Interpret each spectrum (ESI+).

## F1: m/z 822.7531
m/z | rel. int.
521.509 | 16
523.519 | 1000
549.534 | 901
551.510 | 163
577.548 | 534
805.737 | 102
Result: Tentative composition C51H100NO6+. This scan alone may not settle the call. Observed at 1658 s.

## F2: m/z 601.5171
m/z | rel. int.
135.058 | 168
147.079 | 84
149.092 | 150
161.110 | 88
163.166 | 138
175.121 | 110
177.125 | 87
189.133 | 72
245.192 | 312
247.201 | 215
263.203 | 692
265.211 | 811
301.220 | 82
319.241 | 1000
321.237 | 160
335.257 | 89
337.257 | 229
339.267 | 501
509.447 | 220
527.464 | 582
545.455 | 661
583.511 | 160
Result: Tentative composition C39H69O4+. Observed at 1662 s.

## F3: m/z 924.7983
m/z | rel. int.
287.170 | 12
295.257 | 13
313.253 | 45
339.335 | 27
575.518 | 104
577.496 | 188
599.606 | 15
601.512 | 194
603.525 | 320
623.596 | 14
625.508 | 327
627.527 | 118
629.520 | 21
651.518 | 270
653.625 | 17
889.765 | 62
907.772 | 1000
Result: Composition C59H106NO6+; not identified further. Class: Glycerolipids. This scan alone may not settle the call. Estimated probability 0.98. Observed at 1650 s.
Fragment ions: m/z 313.253 C22H33O+; m/z 575.518 C41H67O+; m/z 577.496 C40H65O2+; m/z 625.508 C40H67NO4+•; m/z 889.765 C59H101O5+ loss of H2O + NH3; m/z 907.772 C59H103O6+ loss of NH3

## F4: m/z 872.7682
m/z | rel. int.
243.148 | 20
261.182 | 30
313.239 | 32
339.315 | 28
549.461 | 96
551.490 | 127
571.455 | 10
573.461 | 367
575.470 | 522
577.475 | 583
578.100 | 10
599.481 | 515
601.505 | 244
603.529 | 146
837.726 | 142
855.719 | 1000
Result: Tentative composition C55H102NO6+. Some main peaks are unassigned, so the spectrum may be mixed. Observed at 1650 s.

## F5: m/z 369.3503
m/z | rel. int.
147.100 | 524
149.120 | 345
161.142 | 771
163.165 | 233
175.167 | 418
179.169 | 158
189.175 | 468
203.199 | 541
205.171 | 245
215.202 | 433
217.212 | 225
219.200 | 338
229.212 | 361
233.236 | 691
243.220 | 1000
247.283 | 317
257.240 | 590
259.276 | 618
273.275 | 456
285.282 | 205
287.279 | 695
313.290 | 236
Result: Tentative composition C27H45+. This scan alone may not settle the call. Some main peaks are unassigned, so the spectrum may be mixed. Observed at 1670 s.

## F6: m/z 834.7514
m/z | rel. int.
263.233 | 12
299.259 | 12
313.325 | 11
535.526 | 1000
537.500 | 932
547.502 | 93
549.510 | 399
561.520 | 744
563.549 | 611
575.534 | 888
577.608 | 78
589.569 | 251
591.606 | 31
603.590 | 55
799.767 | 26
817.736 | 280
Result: Composition C52H100NO6+; not identified further. This scan alone may not settle the call. Observed at 1644 s.

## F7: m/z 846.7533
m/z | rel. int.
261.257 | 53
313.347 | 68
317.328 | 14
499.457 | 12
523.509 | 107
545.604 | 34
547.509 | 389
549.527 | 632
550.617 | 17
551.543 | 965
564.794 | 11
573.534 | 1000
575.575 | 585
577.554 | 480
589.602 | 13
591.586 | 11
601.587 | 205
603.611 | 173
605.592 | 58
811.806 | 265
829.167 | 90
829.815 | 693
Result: Tentative composition C53H100NO6+. Estimated probability 0.80. Observed at 1648 s.
Fragment ions: m/z 261.257 C19H33+; m/z 313.347 C21H45O+; m/z 523.509 C34H67O3+; m/z 547.509 C36H67O3+; m/z 551.543 C39H69N+•; m/z 575.575 C39H75O2+; m/z 577.554 C38H73O3+

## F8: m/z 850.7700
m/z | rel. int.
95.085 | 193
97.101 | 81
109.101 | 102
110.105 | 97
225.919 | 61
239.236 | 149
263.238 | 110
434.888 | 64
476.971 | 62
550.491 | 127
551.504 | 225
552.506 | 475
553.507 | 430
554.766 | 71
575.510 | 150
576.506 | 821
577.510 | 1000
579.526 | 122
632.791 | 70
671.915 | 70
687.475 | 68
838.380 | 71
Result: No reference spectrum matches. No confident formula. Low-mass fragments fit 109.101 C8H13+, 97.101 C7H13+, 95.085 C7H11+. Observed at 1668 s.

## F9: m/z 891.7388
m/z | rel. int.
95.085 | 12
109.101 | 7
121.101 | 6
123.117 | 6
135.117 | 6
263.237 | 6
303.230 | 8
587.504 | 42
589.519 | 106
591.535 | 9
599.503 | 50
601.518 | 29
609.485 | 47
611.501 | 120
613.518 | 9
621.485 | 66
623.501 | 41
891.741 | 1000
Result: Tentative composition C56H100NaO6+. Observed at 1652 s.
Fragment ions: m/z 95.085 C7H11+; m/z 109.101 C8H13+; m/z 121.101 C9H13+; m/z 123.117 C9H15+; m/z 135.117 C10H15+; m/z 263.237 C18H31O+; m/z 303.230 C18H32NaO2+; m/z 587.504 C38H67O4+; m/z 589.519 C38H69O4+; m/z 591.535 C38H71O4+; m/z 599.503 C39H67O4+; m/z 621.485 C39H66NaO4+; m/z 891.741 C56H100NaO6+ precursor

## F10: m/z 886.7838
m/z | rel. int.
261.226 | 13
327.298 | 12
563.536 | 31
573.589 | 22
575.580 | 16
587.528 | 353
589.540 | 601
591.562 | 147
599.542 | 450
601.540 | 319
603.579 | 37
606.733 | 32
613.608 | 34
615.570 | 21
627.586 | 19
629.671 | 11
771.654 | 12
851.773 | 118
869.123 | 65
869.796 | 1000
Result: Tentative composition C56H104NO6+. Observed at 1654 s.

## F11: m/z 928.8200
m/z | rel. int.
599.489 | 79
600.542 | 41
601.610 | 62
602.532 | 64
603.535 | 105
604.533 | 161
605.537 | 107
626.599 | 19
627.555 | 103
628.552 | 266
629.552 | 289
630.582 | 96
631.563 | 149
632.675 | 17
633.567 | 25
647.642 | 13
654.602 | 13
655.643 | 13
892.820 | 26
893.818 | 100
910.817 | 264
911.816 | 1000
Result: Composition C59H108NO6+; not identified further. The selected precursor is its M+2 isotope peak. Observed at 1668 s.

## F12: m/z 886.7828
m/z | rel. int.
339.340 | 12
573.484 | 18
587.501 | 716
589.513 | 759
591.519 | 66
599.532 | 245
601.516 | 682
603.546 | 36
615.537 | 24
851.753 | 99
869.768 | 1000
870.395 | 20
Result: Composition C56H104NO6+; not identified further. This scan alone may not settle the call. Observed at 1646 s.

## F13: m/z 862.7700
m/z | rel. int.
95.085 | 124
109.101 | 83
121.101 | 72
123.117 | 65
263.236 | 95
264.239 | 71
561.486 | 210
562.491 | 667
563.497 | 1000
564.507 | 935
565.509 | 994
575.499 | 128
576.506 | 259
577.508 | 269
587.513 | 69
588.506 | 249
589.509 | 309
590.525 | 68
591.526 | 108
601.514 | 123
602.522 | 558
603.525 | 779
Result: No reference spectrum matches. No confident formula. Low-mass fragments fit 123.117 C9H15+, 121.101 C9H13+, 109.101 C8H13+, 95.085 C7H11+. Observed at 1648 s.

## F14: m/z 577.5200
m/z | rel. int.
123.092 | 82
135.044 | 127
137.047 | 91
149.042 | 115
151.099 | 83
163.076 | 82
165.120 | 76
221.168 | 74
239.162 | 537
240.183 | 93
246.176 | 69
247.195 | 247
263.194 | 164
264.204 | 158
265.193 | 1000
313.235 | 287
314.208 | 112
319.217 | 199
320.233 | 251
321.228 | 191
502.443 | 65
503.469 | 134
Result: Composition C37H69O4+; not identified further. This scan alone may not settle the call. Observed at 1666 s.

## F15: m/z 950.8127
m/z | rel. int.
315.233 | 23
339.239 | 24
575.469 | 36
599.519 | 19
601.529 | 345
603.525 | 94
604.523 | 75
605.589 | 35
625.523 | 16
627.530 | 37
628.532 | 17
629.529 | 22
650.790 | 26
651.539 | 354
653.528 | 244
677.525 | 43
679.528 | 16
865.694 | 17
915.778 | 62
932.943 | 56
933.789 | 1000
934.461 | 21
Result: Tentative composition C61H108NO6+. This scan alone may not settle the call. Estimated probability 0.78. Observed at 1648 s.
Fragment ions: m/z 915.778 C61H103O5+ loss of H2O + NH3; m/z 933.789 C61H105O6+ loss of NH3

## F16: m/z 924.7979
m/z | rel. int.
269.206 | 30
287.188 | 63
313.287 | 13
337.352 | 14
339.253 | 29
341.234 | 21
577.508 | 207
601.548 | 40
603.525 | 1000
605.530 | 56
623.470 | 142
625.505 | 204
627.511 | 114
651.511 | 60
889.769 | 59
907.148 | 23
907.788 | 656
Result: Composition C59H106NO6+; not identified further. Observed at 1660 s.

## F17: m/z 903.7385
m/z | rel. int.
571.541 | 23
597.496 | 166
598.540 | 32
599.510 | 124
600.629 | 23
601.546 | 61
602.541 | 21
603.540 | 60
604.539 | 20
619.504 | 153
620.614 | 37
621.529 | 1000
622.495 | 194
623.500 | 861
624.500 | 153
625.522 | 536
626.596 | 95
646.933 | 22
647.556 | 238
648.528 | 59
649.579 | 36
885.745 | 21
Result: Composition C57H100NaO6+; not identified further. This scan alone may not settle the call. Observed at 1646 s.

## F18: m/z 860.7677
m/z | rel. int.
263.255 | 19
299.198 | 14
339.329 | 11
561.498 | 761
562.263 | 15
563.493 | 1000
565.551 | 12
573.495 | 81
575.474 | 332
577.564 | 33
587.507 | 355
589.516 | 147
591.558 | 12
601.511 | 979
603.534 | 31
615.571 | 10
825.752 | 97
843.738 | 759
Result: Tentative composition C54H102NO6+. This scan alone may not settle the call. Observed at 1646 s.

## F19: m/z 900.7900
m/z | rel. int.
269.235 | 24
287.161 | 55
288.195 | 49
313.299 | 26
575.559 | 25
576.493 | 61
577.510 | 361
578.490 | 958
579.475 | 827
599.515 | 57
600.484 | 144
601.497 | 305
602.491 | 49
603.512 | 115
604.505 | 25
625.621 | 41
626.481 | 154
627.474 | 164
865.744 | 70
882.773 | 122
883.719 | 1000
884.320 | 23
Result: Composition C57H104NO6+; not identified further. The selected precursor is its M+2 isotope peak. Observed at 1654 s.

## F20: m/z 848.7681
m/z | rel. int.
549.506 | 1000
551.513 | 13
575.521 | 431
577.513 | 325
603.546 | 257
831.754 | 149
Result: Tentative composition C53H102NO6+. Observed at 1656 s.

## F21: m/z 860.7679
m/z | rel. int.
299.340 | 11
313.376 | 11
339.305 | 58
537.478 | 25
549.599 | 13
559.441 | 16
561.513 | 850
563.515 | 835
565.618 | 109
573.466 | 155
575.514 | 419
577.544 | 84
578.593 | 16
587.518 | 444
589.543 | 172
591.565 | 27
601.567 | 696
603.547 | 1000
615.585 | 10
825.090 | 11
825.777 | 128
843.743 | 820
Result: Tentative composition C54H102NO6+. Observed at 1655 s.

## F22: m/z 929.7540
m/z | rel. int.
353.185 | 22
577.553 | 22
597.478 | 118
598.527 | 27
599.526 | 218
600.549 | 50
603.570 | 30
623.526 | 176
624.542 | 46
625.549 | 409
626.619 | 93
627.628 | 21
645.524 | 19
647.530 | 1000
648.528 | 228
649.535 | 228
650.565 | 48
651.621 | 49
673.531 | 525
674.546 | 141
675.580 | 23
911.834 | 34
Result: Composition C59H102NaO6+; not identified further. This scan alone may not settle the call. Observed at 1650 s.

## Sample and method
Organism or sample type: Homo sapiens
Instrument: LTQ Velos ETD
Preparation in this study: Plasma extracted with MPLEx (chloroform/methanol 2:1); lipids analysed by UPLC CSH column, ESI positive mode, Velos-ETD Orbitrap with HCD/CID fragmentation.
Method: LC-MS/MS lipidomics, positive mode
Material: blood plasma
Clinical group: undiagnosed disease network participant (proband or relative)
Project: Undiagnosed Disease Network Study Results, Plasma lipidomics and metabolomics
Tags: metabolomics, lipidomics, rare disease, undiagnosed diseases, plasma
